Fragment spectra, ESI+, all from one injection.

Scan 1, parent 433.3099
{"Mz": [55.0551, 59.0500, 67.0549, 70.0234, 85.0654, 91.0546, 93.0704, 95.0860, 105.0703, 107.0857, 109.0655, 111.0810, 117.0701, 119.0857, 121.1014, 125.0962, 129.0708, 131.0857, 133.1016, 137.0964, 142.0779, 143.0851, 145.1011, 147.1170, 151.1116, 156.0951, 157.1010, 159.1173, 169.1019, 171.1172, 175.1475, 183.1167, 185.1331, 194.1079, 338.6990, 404.0525], "I": [25, 52, 16, 45, 100, 43, 35, 27, 34, 28, 12, 11, 15, 69, 18, 21, 11, 26, 17, 22, 14, 22, 40, 15, 20, 11, 43, 18, 15, 17, 10, 11, 11, 10, 10, 11], "annotation": ["C4H7+", "C3H7O+", "C5H7+", "", "C5H9O+", "C7H7+", "C7H9+", "C7H11+", "C8H9+", "C8H11+", "C7H9O+", "C7H11O+", "C9H9+", "C9H11+", "C9H13+", "C8H13O+", "C10H9+", "C10H11+", "C10H13+", "C9H13O+", "C11H10+•", "C11H11+", "C11H13+", "C11H15+", "C10H15O+", "", "C12H13+", "C12H15+", "C13H13+", "C13H15+", "", "C14H15+", "C14H17+", "", "", ""]}
Interpretation: Ion formula probably C30H41O2+. Likely class: Prenol lipids. CE 27.5.
Possible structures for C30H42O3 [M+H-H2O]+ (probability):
CC(C=CC=C(C)C=CC1=C(C)CC(O)CC1(C)C)=CC=CC=C(C)C=CC(=O)C(C)(C)O: 0.06
CC(C=CC=C(C)C=CC12OC1(C)CC(O)CC2(C)C)=CC=CC=C(C)C=CC=C(C)CO (in silico): 0.05
something else: 0.89

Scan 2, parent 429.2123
{"Mz": [55.0551, 57.0343, 61.0293, 67.0550, 69.0342, 70.0658, 71.0498, 79.0549, 81.0342, 81.0707, 83.0497, 85.0291, 91.0545, 93.0704, 95.0498, 97.0289, 105.0703, 109.0290, 119.0859, 121.1012, 123.0442, 127.0391, 145.1011, 147.1167, 163.1121, 193.1225, 211.1325, 235.1330, 267.1206, 267.1561, 273.1483, 309.1700, 375.1795, 393.1891, 411.2018, 429.2137], "I": [12, 9, 10, 15, 18, 8, 8, 16, 43, 20, 8, 19, 17, 11, 31, 21, 47, 11, 12, 9, 17, 9, 8, 8, 12, 15, 17, 27, 100, 11, 8, 12, 10, 8, 8, 37], "annotation": ["C4H7+", "C3H5O+", "C2H5O2+", "C5H7+", "C4H5O+", "", "C4H7O+", "C6H7+", "C5H5O+", "C6H9+", "C5H7O+", "C4H5O2+", "C7H7+", "C7H9+", "C6H7O+", "C5H5O2+", "C8H9+", "C6H5O2+", "C9H11+", "C9H13+", "C7H7O2+", "C6H7O3+", "C11H13+", "C11H15+", "C11H15O+", "C12H17O2+", "C12H19O3+", "C14H19O3+ (loss of C7H14O6)", "", "", "", "C17H25O5+ (loss of C4H8O4)", "", "", "C21H31O8+ (loss of H2O)", "C21H33O9+ precursor"]}
Interpretation: The ion is C21H33O9+. CE 27.5.

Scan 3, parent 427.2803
{"Mz": [69.0707, 86.0971, 186.1489, 214.1438, 314.1962, 399.2850], "I": [7, 100, 69, 28, 12, 10], "annotation": ["C5H9+", "C5H12N+", "C10H20NO2+", "C11H20NO3+", "C16H28NO5+ (loss of C6H11NO)", "C21H39N2O5+ (loss of CO)"]}
Interpretation: Ion C22H39N2O6+, likely [M+H]+ of C22H38N2O6; structure open. Likely class: Peptidomimetics. CE 27.5.
Possible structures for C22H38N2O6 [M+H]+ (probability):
Angolide, CCC(C)C1N=C(O)C(C(C)C)OC(=O)C(C(C)CC)N=C(O)C(C(C)C)OC1=O: 0.43
CC(C)C1OC(=O)C(C(C)C)N(C)C(=O)C(C(C)C)OC(=O)C(C(C)C)N(C)C1=O: 0.16
something else: 0.41

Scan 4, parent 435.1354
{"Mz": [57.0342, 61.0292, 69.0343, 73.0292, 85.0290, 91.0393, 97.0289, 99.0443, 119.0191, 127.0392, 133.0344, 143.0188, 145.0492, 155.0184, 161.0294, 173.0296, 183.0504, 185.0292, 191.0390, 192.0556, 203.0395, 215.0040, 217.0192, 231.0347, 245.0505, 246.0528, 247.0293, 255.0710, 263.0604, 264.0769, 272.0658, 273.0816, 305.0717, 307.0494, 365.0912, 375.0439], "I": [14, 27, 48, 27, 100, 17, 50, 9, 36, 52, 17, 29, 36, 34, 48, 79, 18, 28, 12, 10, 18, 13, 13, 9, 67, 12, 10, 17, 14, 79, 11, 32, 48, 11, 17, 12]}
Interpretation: Small ions: 127.0392 C6H7O3+, 99.0443 C5H7O2+, 97.0289 C5H5O2+, 91.0393 C3H7O3+, 85.0290 C4H5O2+, 73.0292 C3H5O2+, 57.0342 C3H5O+. CE 27.5.

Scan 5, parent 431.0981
{"Mz": [86.0971, 255.0652], "I": [5, 100], "annotation": ["", "C15H11O4+ (loss of C6H8O6)"]}
Interpretation: Ion C21H19O10+, likely [M+H]+ of C21H18O10; structure open. CE 27.5.

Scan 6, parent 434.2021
{"Mz": [57.0344, 60.0452, 69.0343, 70.0658, 72.0814, 75.0448, 81.0340, 81.0704, 83.0496, 85.0290, 86.0970, 91.0548, 93.0703, 97.0287, 103.0546, 105.0702, 107.0859, 119.0492, 119.0858, 121.0649, 123.0442, 124.0761, 131.0493, 133.1012, 135.0802, 137.0597, 138.0677, 148.0518, 151.0754, 163.0753, 166.0625, 181.0855, 237.1119, 254.1376, 255.1228, 317.2103], "I": [10, 6, 7, 7, 6, 7, 6, 6, 6, 22, 8, 9, 7, 8, 24, 8, 7, 10, 6, 6, 8, 14, 100, 9, 6, 17, 13, 11, 11, 69, 22, 28, 22, 6, 70, 7], "annotation": ["C3H5O+", "", "C4H5O+", "", "", "C3H7O2+", "C5H5O+", "C6H9+", "C5H7O+", "C4H5O2+", "", "C7H7+", "C7H9+", "C5H5O2+", "C8H7+", "C8H9+", "C8H11+", "C8H7O+", "C9H11+", "C8H9O+", "C7H7O2+", "", "C9H7O+", "C10H13+", "C9H11O+", "C8H9O2+", "C8H10O2+•", "C9H8O2+•", "C9H11O2+", "C10H11O2+", "C9H10O3+•", "C10H13O3+", "C13H17O4+ (loss of C6H15NO6)", "", "C13H19O5+ (loss of C6H13NO5)", ""]}
Interpretation: [M+NH4]+ of C19H28O10; a weak lead is COc1cc(C=CCO)ccc1OC(CO)COC1OC(CO)C(O)C(O)C1O or something close to it. CE 27.5.
Possible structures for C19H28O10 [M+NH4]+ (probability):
COc1cc(C=CCO)ccc1OC(CO)COC1OC(CO)C(O)C(O)C1O: 0.28
COc1cc(C=CCOC(CO)COC2OC(CO)C(O)C(O)C2O)ccc1O: 0.13
something else: 0.59

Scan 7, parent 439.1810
{"Mz": [53.0394, 55.0187, 57.0343, 57.0706, 61.0292, 67.0549, 69.0343, 71.0498, 73.0655, 81.0342, 81.0705, 85.0290, 85.0655, 85.1017, 87.0083, 93.0703, 95.0861, 97.0289, 97.0653, 99.0448, 105.0186, 105.0703, 107.0859, 109.0288, 109.1020, 113.0964, 123.0808, 127.0391, 131.1068, 145.0495, 155.1063, 159.1020, 173.1171, 191.1279, 201.1120, 231.0505], "I": [9, 7, 11, 7, 8, 10, 44, 8, 6, 33, 9, 100, 6, 13, 40, 5, 54, 23, 8, 15, 51, 5, 5, 23, 5, 35, 18, 77, 87, 16, 17, 15, 9, 24, 11, 18], "annotation": ["C4H5+", "C3H3O+", "C3H5O+", "C4H9+", "C2H5O2+", "C5H7+", "C4H5O+", "C4H7O+", "C4H9O+", "C5H5O+", "C6H9+", "C4H5O2+", "C5H9O+", "C6H13+", "C3H3O3+", "C7H9+", "C7H11+", "C5H5O2+", "C6H9O+", "C5H7O2+", "C3H5O4+", "C8H9+", "C8H11+", "C6H5O2+", "C8H13+", "C7H13O+", "C8H11O+", "C6H7O3+", "C7H15O2+", "C6H9O4+", "C9H15O2+", "C8H15O3+", "C9H17O3+", "C9H19O4+", "C10H17O4+", "C9H11O7+"]}
Interpretation: Ion formula probably C18H31O12+. CE 27.5.

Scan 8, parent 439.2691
{"Mz": [55.0551, 57.0344, 59.0500, 67.0551, 69.0341, 69.0707, 79.0549, 81.0342, 81.0705, 83.0499, 83.0862, 85.0290, 91.0548, 93.0706, 95.0497, 95.0861, 97.0653, 105.0704, 107.0861, 109.1016, 111.0809, 119.0862, 121.1018, 129.0702, 131.0858, 133.1019, 137.0959, 147.1171, 157.1014, 173.1175, 175.1119, 193.1221, 211.1329, 229.1441, 421.2582, 439.2693], "I": [17, 6, 6, 100, 6, 7, 19, 31, 30, 8, 19, 18, 26, 18, 14, 13, 6, 16, 10, 67, 8, 12, 8, 6, 8, 8, 5, 7, 7, 18, 7, 30, 40, 8, 8, 81], "annotation": ["C4H7+", "C3H5O+", "C3H7O+", "C5H7+", "C4H5O+", "C5H9+", "C6H7+", "C5H5O+", "C6H9+", "C5H7O+", "C6H11+", "C4H5O2+", "C7H7+", "C7H9+", "C6H7O+", "C7H11+", "C6H9O+", "C8H9+", "C8H11+", "C8H13+", "C7H11O+", "C9H11+", "C9H13+", "C10H9+", "C10H11+", "C10H13+", "C9H13O+", "C11H15+", "C12H13+", "C9H17O3+", "C12H15O+", "C12H17O2+", "C12H19O3+", "C12H21O4+", "C24H37O6+ (loss of H2O)", "C24H39O7+ precursor"]}
Interpretation: Ion C24H39O7+, likely [M+H]+ of C24H38O7; structure open. CE 27.5.

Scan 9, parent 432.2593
{"Mz": [55.0552, 56.0504, 60.0452, 67.0551, 69.0707, 79.0549, 81.0706, 82.0659, 83.0862, 86.0606, 91.0548, 93.0705, 95.0861, 96.0812, 97.0654, 107.0860, 109.1018, 114.0916, 121.1013, 153.0185, 222.2218, 238.2168, 248.2377, 264.2323, 266.2479, 271.0602, 282.2428, 284.2584, 287.0550, 292.2283, 300.2534, 310.2382, 328.2485, 346.2600, 388.2692, 432.2596], "I": [6, 4, 4, 10, 5, 6, 12, 2, 3, 4, 3, 7, 9, 5, 2, 4, 4, 3, 3, 2, 5, 7, 4, 8, 41, 36, 49, 43, 20, 2, 43, 4, 8, 3, 12, 100], "annotation": ["C4H7+", "C3H6N+", "C2H6NO+", "C5H7+", "C5H9+", "C6H7+", "C6H9+", "C5H8N+", "C6H11+", "C4H8NO+", "C7H7+", "C7H9+", "C7H11+", "C6H10N+", "C6H9O+", "C8H11+", "C8H13+", "C6H12NO+", "C9H13+", "C7H5O4+", "C15H28N+", "C15H28NO+ (loss of C6H10O7)", "C17H30N+ (loss of C4H8O8)", "C17H30NO+ (loss of C4H8O7)", "C17H32NO+ (loss of C4H6O7)", "", "C17H32NO2+ (loss of C4H6O6)", "C17H34NO2+ (loss of C4H4O6)", "", "C18H30NO2+ (loss of C3H8O6)", "C17H34NO3+ (loss of C4H4O5)", "C18H32NO3+ (loss of C3H6O5)", "C18H34NO4+ (loss of C3H4O4)", "C18H36NO5+ (loss of C3H2O3)", "C20H38NO6+ (loss of CO2)", "C21H38NO8+ precursor"]}
Interpretation: Ion formula probably C21H38NO8+. CE 27.5.

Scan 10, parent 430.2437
{"Mz": [67.0551, 69.0707, 70.0659, 81.0706, 93.0704, 94.0657, 95.0860, 116.1074, 262.2171, 264.2326, 280.2270, 282.2428, 298.2377, 316.2120, 326.2329, 386.2539, 430.2444], "I": [14, 4, 6, 7, 4, 4, 8, 4, 8, 10, 19, 57, 100, 7, 6, 15, 84], "annotation": ["C5H7+", "C5H9+", "C4H8N+", "C6H9+", "C7H9+", "C6H8N+", "C7H11+", "C6H14NO+", "C17H28NO+ (loss of C4H8O7)", "C17H30NO+ (loss of C4H6O7)", "C17H30NO2+ (loss of C4H6O6)", "C17H32NO2+ (loss of C4H4O6)", "C17H32NO3+ (loss of C4H4O5)", "C16H30NO5+ (loss of C5H6O3)", "C18H32NO4+ (loss of C3H4O4)", "C20H36NO6+ (loss of CO2)", "C21H36NO8+ precursor"]}
Interpretation: Ion formula probably C21H36NO8+. CE 27.5.

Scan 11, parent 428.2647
{"Mz": [81.0707, 85.0291, 86.0607, 86.0971, 260.1497, 302.1596], "I": [5, 6, 100, 6, 5, 6], "annotation": ["C6H9+", "C4H5O2+", "C4H8NO+", "C5H12N+", "C12H22NO5+ (loss of C10H16O2)", "C14H24NO6+ (loss of C8H14O)"]}
Interpretation: Ion formula probably C22H38NO7+. CE 27.5.

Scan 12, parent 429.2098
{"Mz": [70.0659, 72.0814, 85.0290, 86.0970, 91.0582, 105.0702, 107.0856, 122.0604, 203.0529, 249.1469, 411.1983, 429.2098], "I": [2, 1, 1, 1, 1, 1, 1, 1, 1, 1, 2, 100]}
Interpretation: Precursor loses C6H12O6 to 249.1469. Small ions: 122.0604 C7H8NO+, 107.0856 C8H11+, 105.0702 C8H9+, 86.0970 C5H12N+, 85.0290 C4H5O2+, 72.0814 C4H10N+, 70.0659 C4H8N+. Possible markers: 86.0970 (leucine or isoleucine immonium), 70.0659 (proline immonium). CE 27.5.

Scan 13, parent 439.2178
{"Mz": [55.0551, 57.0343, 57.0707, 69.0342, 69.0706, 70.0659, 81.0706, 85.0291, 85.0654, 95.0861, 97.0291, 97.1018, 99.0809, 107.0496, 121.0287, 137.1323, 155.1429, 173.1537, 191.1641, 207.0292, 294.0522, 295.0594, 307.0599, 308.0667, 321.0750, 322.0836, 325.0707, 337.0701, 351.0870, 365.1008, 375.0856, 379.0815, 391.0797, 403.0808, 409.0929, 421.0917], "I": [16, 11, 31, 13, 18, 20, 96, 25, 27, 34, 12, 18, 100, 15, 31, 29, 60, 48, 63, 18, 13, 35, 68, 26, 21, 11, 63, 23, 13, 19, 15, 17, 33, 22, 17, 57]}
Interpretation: Small ions: 137.1323 C10H17+, 107.0496 C7H7O+, 99.0809 C6H11O+, 97.1018 C7H13+, 97.0291 C5H5O2+, 95.0861 C7H11+, 85.0654 C5H9O+, 85.0291 C4H5O2+, 81.0706 C6H9+, 70.0659 C4H8N+, 69.0706 C5H9+, 69.0342 C4H5O+, 57.0343 C3H5O+. Possible markers: 70.0659 (proline immonium). CE 27.5.

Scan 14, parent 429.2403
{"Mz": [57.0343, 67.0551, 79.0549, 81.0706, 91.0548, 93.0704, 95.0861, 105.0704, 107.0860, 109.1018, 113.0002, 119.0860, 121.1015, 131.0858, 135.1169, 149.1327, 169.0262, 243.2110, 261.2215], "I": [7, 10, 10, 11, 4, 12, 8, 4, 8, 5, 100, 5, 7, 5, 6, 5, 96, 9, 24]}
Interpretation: Ranked ion formulas (unconfirmed): C22H38O6P+, score 0.58. Top candidate: [M+H]+ of C22H37O6P. Assuming C22H38O6P+: main product ions: 261.2215 C18H29O+, 243.2110 C18H27+, 169.0262 C4H10O5P+, 149.1327 C11H17+, 135.1169 C10H15+, 131.0858 C10H11+, 121.1015 C9H13+, 119.0860 C9H11+, 113.0002 CH6O4P+, 109.1018 C8H13+, 107.0860 C8H11+, 105.0704 C8H9+, 95.0861 C7H11+, 93.0704 C7H9+, 91.0548 C7H7+, 81.0706 C6H9+, 79.0549 C6H7+, 67.0551 C5H7+, 57.0343 C3H5O+. CE 27.5.

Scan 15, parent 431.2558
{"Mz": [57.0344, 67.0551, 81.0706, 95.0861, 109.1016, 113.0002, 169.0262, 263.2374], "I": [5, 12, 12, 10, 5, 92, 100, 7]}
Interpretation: Ranked ion formulas (unconfirmed): C22H40O6P+, score 0.68; C24H40KO4+, score 0.08. Top candidate: [M+H]+ of C22H39O6P. Assuming C22H40O6P+: fragment formulas: 263.2374 C18H31O+, 169.0262 C4H10O5P+, 113.0002 CH6O4P+, 109.1016 C8H13+, 95.0861 C7H11+, 81.0706 C6H9+, 67.0551 C5H7+, 57.0344 C3H5O+. CE 27.5.

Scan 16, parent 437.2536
{"Mz": [55.0185, 55.0551, 59.0499, 67.0551, 69.0705, 71.0497, 79.0549, 81.0340, 81.0705, 83.0498, 83.0861, 85.0289, 91.0548, 93.0704, 95.0495, 95.0861, 97.0654, 105.0701, 107.0494, 107.0859, 109.0650, 109.1016, 117.0699, 119.0860, 121.1013, 123.0809, 135.1168, 137.0961, 145.1015, 163.1116, 173.1175, 209.1169, 227.1281, 275.2005, 285.1013, 437.2529], "I": [8, 18, 5, 100, 6, 5, 24, 9, 30, 11, 12, 7, 20, 30, 9, 16, 6, 11, 8, 15, 5, 71, 8, 14, 8, 5, 14, 6, 11, 18, 27, 7, 16, 7, 5, 83], "annotation": ["C3H3O+", "C4H7+", "C3H7O+", "C5H7+", "C5H9+", "C4H7O+", "C6H7+", "C5H5O+", "C6H9+", "C5H7O+", "C6H11+", "C4H5O2+", "C7H7+", "C7H9+", "C6H7O+", "C7H11+", "C6H9O+", "C8H9+", "C7H7O+", "C8H11+", "C7H9O+", "C8H13+", "C9H9+", "C9H11+", "C9H13+", "C8H11O+", "C10H15+", "C9H13O+", "C11H13+", "C11H15O+", "C9H17O3+", "C12H17O3+", "C12H19O4+", "C18H27O2+ (loss of C6H10O5)", "", "C24H37O7+ precursor"]}
Interpretation: Ion formula probably C24H37O7+. CE 27.5.

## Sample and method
Organism listed for the study: Causonis japonica
Instrument: Q Exactive
Data set: Reference metabolome of Causonis japonica, several tissues, redundant spectra removed
